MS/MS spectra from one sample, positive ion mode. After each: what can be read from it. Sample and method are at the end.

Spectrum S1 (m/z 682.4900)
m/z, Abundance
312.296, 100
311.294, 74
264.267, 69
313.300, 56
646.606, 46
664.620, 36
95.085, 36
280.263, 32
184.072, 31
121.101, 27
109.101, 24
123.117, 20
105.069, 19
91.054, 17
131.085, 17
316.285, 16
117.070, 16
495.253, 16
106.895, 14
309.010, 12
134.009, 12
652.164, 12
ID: Small ions: 131.085 C10H11+, 123.117 C9H15+, 121.101 C9H13+, 117.070 C9H9+, 109.101 C8H13+, 95.085 C7H11+, 91.054 C7H7+. No formula scored well. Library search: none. Retention time: 60.7 min.

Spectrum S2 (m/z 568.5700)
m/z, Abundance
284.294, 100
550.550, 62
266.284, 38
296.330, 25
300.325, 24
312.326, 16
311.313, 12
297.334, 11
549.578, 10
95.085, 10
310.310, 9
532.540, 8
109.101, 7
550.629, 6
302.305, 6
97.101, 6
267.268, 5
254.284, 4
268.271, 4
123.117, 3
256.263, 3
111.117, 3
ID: Reads as inorganic or metal-containing ion. A better scan would help confirm this. Retention time: 60.8 min.

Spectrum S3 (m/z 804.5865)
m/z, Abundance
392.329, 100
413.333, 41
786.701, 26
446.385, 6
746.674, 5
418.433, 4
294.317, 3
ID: Ion formula C47H83NO7P+; adduct and structure open. Likely class: Glycerophospholipids. A better scan would help confirm this. Retention time: 60.8 min.

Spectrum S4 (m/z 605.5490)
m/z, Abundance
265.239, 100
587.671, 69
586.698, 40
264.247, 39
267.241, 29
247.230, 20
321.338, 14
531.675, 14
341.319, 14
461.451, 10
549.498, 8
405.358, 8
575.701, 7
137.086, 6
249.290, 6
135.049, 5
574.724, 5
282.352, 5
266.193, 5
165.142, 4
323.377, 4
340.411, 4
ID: Ion formula C39H73O4+; adduct and structure open. A better scan would help confirm this. Retention time: 60.9 min.

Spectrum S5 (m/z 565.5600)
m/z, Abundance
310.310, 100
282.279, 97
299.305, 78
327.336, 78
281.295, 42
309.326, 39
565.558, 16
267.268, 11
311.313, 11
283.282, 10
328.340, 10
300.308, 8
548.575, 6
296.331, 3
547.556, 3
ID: Tentatively N-[2-(hexadecanoylamino)ethyl]octadecanamide, CCCCCCCCCCCCCCCCCC(=O)NCCNC(=O)CCCCCCCCCCCCCCC or a related isomer (C36H72N2O2, [M+H]+). Likely class: Fatty Acyls. Retention time: 61.0 min.
Possible structures for C36H72N2O2 [M+H]+ (probability): N-[2-(hexadecanoylamino)ethyl]octadecanamide, CCCCCCCCCCCCCCCCCC(=O)NCCNC(=O)CCCCCCCCCCCCCCC: 42%; not listed: 58%
Fragment ions: 267.268: C18H35O+; 281.295: C18H37N2+; 282.279: C18H36NO+; 299.305: C18H39N2O+; 309.326: C20H41N2+; 310.310: C20H40NO+; 327.336: C20H43N2O+

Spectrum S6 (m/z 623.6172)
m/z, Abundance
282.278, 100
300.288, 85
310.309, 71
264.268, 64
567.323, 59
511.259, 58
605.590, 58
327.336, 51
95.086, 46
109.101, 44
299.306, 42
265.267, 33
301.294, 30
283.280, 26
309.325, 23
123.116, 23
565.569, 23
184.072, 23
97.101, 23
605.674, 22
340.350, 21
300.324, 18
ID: Reads as inorganic or metal-containing ion. A better scan would help confirm this. Retention time: 61.1 min.

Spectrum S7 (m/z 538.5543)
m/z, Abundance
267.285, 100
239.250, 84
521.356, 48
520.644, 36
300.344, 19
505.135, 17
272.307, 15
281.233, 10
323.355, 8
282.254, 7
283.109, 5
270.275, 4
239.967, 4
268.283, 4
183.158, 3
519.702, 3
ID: Ion formula C35H72NO2+; adduct and structure open. A better scan would help confirm this. Some main peaks are unassigned, so the spectrum may be mixed. Retention time: 61.1 min.

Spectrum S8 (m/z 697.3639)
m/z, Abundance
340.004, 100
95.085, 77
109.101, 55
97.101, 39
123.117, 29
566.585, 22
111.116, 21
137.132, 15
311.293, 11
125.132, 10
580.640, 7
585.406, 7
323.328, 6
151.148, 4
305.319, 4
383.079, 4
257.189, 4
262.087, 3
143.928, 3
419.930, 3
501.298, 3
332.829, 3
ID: Small ions: 137.132 C10H17+, 125.132 C9H17+, 123.117 C9H15+, 111.116 C8H15+, 109.101 C8H13+, 97.101 C7H13+, 95.085 C7H11+. No formula scored well. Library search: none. Retention time: 61.2 min.

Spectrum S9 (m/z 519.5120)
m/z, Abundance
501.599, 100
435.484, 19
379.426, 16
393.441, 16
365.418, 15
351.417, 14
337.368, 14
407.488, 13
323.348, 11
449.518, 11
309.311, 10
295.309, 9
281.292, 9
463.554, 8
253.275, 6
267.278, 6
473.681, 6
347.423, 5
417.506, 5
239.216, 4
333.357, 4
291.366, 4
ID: Ion formula probably C35H67O2+. A better scan would help confirm this. Some main peaks are unassigned, so the spectrum may be mixed. Retention time: 61.2 min.

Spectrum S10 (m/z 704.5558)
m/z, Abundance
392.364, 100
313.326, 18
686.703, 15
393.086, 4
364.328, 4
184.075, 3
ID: [M+H]+ of PE O-34:1, C39H78NO7P. A better scan would help confirm this. Retention time: 61.3 min.

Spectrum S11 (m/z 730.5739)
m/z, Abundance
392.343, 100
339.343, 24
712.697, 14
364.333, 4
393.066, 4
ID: Ion formula C41H81NO7P+; adduct and structure open. Likely class: Glycerophospholipids. A better scan would help confirm this. Retention time: 61.4 min.

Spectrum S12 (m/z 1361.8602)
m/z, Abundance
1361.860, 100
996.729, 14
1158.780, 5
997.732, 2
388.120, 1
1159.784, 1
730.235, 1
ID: C68H126N2NaO23+; most likely C68H126N2O23 as [M+Na]+. No structure assigned. Retention time: 61.5 min.
Possible structures for C68H126N2O23 [M+Na]+ (probability): Gb4Cer d18:1/24:0, CCCCCCCCCCCCCC=CC(O)C(COC1OC(CO)C(OC2OC(CO)C(OC3OC(CO)C(O)C(OC4OC(CO)C(O)C(O)C4NC(C)=O)C3O)C(O)C2O)C(O)C1O)NC(=O)CCCCCCCCCCCCCCCCCCCCCCC: 12%; not listed: 88%
Fragment ions: 1158.780: C60H113NNaO18+; 1361.860: precursor

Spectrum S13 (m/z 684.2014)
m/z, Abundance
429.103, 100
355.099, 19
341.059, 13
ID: Reads as siloxane background ion. A better scan would help confirm this. Retention time: 61.5 min.

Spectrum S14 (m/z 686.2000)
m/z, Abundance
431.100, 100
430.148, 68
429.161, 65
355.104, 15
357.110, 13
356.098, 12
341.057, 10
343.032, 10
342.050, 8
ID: Reads as siloxane background ion. A better scan would help confirm this. Retention time: 61.5 min.

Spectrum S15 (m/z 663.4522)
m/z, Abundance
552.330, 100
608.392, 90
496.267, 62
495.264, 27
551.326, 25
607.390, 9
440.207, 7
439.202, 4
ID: Ion formula C42H64O4P+; adduct and structure open. Some main peaks are unassigned, so the spectrum may be mixed. Retention time: 61.5 min.

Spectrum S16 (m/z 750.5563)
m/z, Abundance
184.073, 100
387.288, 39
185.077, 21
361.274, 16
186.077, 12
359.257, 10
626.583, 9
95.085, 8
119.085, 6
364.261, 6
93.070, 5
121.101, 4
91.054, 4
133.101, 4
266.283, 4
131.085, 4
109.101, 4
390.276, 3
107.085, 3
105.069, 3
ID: Small ions: 119.085 C9H11+, 95.085 C7H11+, 93.070 C7H9+. No formula scored well. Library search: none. Retention time: 61.5 min.

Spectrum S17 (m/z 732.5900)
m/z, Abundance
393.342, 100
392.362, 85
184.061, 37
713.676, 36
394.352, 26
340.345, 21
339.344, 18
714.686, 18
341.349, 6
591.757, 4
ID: Ion formula probably C41H83NO7P+. Retention time: 61.6 min.

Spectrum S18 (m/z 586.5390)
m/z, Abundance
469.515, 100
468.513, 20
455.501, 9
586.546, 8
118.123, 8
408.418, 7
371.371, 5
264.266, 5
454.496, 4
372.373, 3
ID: Ion formula probably C35H72NO5+. A better scan would help confirm this. Retention time: 61.6 min.

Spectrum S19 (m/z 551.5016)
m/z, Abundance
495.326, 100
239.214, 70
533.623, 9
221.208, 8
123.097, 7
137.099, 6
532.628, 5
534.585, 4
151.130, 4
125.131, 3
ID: Ion formula C35H67O4+; adduct and structure open. A better scan would help confirm this. Retention time: 61.7 min.

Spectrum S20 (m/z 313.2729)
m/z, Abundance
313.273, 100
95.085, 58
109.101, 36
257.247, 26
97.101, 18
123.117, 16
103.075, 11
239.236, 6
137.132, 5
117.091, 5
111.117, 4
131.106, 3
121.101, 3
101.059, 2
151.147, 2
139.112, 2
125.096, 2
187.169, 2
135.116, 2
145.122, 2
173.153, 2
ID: Probably MG 16:0, C19H38O4, as [M+H-H2O]+. Retention time: 61.7 min.
Fragment ions: 95.085: C7H11+; 97.101: C7H13+; 103.075: C5H11O2+; 109.101: C8H13+; 111.117: C8H15+; 117.091: C6H13O2+; 121.101: C9H13+; 123.117: C9H15+; 131.106: C7H15O2+; 137.132: C10H17+; 239.236: C16H31O+; 257.247: C16H33O2+; 313.273: precursor

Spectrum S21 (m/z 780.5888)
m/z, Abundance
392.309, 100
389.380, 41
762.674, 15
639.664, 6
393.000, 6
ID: Ion formula probably C45H83NO7P+. Likely class: Glycerophospholipids. A better scan would help confirm this. Retention time: 61.7 min.
Fragment ions: 389.380: C27H49O+

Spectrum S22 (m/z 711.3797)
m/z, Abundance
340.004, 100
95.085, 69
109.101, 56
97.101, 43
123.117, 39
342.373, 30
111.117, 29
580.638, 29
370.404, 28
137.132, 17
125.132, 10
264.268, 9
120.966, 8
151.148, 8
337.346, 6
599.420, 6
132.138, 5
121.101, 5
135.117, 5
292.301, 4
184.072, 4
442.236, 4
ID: Small ions: 151.148 C11H19+, 137.132 C10H17+, 132.138 C7H18NO+, 125.132 C9H17+, 123.117 C9H15+, 121.101 C9H13+, 111.117 C8H15+, 109.101 C8H13+, 97.101 C7H13+, 95.085 C7H11+. No formula scored well. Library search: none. Retention time: 61.7 min.

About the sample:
Species: Homo sapiens
MS platform: LTQ Orbitrap Velos
Run details: time: 24 h; method: lipidomics LC-MS/MS, HSST3 column, positive mode; material: primary lung fibroblasts; treatment: icMERS-CoV infection
Dataset: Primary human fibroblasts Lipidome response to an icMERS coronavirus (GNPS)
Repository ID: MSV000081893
